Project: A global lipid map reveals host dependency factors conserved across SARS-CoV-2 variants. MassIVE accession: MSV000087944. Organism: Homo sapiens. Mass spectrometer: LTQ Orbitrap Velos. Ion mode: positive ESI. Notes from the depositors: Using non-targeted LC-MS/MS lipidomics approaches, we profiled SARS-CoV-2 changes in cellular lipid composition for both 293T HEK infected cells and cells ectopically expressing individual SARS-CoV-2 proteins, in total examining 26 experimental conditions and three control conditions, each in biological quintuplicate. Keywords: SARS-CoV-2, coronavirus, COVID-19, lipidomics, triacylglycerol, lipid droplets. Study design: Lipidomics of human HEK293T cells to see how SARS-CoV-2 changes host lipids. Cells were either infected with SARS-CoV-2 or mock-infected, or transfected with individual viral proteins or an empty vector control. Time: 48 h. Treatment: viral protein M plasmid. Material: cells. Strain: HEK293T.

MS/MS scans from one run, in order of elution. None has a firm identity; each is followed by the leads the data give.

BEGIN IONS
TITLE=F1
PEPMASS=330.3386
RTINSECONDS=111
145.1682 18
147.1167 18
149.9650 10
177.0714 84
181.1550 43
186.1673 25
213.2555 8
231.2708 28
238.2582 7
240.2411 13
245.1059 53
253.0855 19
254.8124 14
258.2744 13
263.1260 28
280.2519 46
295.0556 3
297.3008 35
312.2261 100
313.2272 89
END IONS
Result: Tentative composition C20H44NO2+. This scan alone may not settle the call. Much of the strong signal is not assigned to this ion.

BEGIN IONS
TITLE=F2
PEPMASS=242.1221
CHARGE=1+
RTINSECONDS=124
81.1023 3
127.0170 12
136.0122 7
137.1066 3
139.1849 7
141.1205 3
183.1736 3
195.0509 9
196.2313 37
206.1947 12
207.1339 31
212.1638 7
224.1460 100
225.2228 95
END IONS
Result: Tentative composition C12H20NO2S+. This scan alone may not settle the call. Much of the strong signal is not assigned to this ion.

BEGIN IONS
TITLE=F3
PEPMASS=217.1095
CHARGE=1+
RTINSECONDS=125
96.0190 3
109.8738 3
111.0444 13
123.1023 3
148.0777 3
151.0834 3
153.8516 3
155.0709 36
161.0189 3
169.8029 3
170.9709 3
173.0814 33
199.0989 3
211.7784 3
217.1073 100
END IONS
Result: Small ions: 155.0709 C8H11O3+.

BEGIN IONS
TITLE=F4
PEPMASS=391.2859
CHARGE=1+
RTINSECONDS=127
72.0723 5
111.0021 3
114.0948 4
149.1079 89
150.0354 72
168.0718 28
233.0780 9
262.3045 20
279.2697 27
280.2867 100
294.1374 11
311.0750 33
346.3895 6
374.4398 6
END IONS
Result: Tentative composition C24H39O4+. This scan alone may not settle the call. Much of the strong signal is not assigned to this ion.

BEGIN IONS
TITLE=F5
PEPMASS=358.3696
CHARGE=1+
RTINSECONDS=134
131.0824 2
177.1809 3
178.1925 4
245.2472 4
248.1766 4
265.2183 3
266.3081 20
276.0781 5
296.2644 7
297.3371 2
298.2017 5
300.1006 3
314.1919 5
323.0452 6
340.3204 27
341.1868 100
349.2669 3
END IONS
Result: Tentative composition C22H48NO2+. Much of the strong signal is not assigned to this ion.

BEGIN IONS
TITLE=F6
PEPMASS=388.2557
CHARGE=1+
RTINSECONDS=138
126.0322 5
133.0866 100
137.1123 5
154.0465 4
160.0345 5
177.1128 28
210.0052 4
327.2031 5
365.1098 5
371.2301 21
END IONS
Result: Likely Octaethylene glycol, OCCOCCOCCOCCOCCOCCOCCOCCO (C16H34O9, [M+NH4]+).
Structure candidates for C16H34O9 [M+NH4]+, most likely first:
  Octaethylene glycol, OCCOCCOCCOCCOCCOCCOCCOCCO (90%)
  something else (10%)
Fragment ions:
  m/z 371.2301 C16H35O9+ loss of NH3
  m/z 327.2031 C14H31O8+ loss of C2H7NO
  m/z 177.1128 C8H17O4+
  m/z 133.0866 C6H13O3+

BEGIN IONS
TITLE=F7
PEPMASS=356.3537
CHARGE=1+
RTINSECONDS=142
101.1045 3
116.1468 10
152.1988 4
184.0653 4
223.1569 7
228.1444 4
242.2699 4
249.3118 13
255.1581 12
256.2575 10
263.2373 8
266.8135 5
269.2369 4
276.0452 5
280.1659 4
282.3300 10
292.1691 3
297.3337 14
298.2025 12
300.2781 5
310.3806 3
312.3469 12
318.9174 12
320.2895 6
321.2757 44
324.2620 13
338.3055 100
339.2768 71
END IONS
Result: Tentative composition C22H46NO2+. Much of the strong signal is not assigned to this ion.

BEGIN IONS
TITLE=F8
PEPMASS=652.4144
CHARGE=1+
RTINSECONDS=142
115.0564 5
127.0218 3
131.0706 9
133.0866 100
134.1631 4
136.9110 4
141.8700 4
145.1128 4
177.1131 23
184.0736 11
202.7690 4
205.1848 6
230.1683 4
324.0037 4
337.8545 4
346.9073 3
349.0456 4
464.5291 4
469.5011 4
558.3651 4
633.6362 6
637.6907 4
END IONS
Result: Likely HO-PEG14-OH, OCCOCCOCCOCCOCCOCCOCCOCCOCCOCCOCCOCCOCCOCCO (C28H58O15, [M+NH4]+). Likely class: Organooxygen compounds.
Structure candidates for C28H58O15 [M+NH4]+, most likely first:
  HO-PEG14-OH, OCCOCCOCCOCCOCCOCCOCCOCCOCCOCCOCCOCCOCCOCCO (77%)
  something else (23%)
Fragment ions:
  m/z 184.0736 C9H12O4+•
  m/z 177.1131 C8H17O4+
  m/z 133.0866 C6H13O3+
  m/z 131.0706 C6H11O3+

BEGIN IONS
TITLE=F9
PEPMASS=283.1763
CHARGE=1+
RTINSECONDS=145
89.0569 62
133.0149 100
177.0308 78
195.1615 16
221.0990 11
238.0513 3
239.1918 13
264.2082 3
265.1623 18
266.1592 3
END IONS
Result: Ion formula C12H27O7+; adduct and structure open. This scan alone may not settle the call. Much of the strong signal is not assigned to this ion.

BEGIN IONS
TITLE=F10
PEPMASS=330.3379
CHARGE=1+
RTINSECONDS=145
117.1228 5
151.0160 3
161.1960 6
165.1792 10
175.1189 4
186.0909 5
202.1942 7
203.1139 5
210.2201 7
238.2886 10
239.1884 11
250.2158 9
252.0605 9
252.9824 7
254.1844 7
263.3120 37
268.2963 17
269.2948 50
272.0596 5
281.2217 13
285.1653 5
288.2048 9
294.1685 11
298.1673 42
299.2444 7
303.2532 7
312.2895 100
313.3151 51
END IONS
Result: Tentative composition C20H44NO2+. Much of the strong signal is not assigned to this ion.

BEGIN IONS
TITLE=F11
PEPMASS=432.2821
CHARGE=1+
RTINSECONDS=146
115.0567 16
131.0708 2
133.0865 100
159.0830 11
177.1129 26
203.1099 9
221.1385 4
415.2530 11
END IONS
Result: Tentative composition C18H42NO10+. This ion alone may not settle the call.
Fragment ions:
  m/z 221.1385 C10H21O5+
  m/z 177.1129 C8H17O4+
  m/z 133.0865 C6H13O3+

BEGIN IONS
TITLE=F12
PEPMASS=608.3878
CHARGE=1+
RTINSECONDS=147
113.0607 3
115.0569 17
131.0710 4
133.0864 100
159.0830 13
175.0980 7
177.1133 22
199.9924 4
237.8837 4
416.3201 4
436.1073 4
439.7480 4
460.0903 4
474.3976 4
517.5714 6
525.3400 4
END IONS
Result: Likely HO-PEG13-OH, OCCOCCOCCOCCOCCOCCOCCOCCOCCOCCOCCOCCOCCO (C26H54O14, [M+NH4]+). Likely class: Organooxygen compounds. This scan alone may not settle the call.
Structure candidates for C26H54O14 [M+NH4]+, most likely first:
  HO-PEG13-OH, OCCOCCOCCOCCOCCOCCOCCOCCOCCOCCOCCOCCOCCO (73%)
  something else (27%)
Fragment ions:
  m/z 177.1133 C8H17O4+
  m/z 175.0980 C8H15O4+
  m/z 133.0864 C6H13O3+
  m/z 131.0710 C6H11O3+

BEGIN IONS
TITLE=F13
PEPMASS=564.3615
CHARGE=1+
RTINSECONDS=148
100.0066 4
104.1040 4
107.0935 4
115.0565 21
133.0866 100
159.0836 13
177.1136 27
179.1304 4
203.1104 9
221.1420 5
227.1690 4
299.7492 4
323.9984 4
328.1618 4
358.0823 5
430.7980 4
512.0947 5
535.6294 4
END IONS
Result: Likely dodecaethylene glycol, OCCOCCOCCOCCOCCOCCOCCOCCOCCOCCOCCOCCO (C24H50O13, [M+NH4]+).
Structure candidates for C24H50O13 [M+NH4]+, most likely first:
  dodecaethylene glycol, OCCOCCOCCOCCOCCOCCOCCOCCOCCOCCOCCOCCO (73%)
  something else (27%)
Fragment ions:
  m/z 177.1136 C8H17O4+
  m/z 133.0866 C6H13O3+

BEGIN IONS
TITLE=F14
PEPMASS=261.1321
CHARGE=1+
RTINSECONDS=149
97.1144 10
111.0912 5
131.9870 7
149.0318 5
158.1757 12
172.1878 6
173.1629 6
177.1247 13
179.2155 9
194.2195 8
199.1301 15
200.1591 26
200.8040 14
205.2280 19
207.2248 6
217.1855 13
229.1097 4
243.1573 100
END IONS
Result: Tentative composition C10H22NaO6+. This scan alone may not settle the call. Much of the strong signal is not assigned to this ion.

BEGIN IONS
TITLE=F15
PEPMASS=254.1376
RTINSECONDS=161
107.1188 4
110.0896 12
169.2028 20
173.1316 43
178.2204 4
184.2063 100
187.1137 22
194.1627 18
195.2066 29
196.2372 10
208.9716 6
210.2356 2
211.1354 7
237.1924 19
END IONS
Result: Tentative composition C11H21NNaO4+. This ion alone may not settle the call. Much of the strong signal is not assigned to this ion.

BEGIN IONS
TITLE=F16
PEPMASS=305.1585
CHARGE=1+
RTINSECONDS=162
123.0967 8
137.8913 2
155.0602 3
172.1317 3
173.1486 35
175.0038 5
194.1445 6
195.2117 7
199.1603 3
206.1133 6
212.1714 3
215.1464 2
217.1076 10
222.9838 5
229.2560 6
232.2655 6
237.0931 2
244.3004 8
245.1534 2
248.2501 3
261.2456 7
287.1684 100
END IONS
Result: Ion formula C12H26NaO7+; adduct and structure open. This ion alone may not settle the call. Much of the strong signal is not assigned to this ion.

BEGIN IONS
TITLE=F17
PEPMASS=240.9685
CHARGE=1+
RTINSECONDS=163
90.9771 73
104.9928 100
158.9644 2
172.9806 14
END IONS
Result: Likely salt cluster ion: C4H5O6Na4+.

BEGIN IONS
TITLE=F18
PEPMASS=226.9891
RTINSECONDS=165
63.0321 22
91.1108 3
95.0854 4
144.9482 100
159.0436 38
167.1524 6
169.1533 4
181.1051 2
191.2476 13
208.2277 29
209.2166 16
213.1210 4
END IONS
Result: Reads as inorganic or metal-containing ion. This scan alone may not settle the call.

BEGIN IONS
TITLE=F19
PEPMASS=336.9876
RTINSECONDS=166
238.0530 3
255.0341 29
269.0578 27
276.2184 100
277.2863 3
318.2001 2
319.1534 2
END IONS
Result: Reads as inorganic or metal-containing ion. This scan alone may not settle the call.
